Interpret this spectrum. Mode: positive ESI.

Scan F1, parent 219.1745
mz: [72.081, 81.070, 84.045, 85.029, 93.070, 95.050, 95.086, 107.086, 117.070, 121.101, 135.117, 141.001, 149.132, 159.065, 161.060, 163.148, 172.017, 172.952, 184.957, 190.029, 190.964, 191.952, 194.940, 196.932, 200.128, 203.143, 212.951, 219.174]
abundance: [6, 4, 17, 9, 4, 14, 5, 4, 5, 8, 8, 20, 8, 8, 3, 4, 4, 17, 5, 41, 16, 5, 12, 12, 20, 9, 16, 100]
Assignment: Ion formula probably C15H23O+. This scan alone may not settle the call. Some main peaks are unassigned, so the spectrum may be mixed. Eluted at 0.9 min.

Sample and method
Source: Mus musculus
MS platform: Q Exactive Plus
Material: cells
Dose: 0
Treatment: untreated control
Strain: Neuro-2a
Dataset: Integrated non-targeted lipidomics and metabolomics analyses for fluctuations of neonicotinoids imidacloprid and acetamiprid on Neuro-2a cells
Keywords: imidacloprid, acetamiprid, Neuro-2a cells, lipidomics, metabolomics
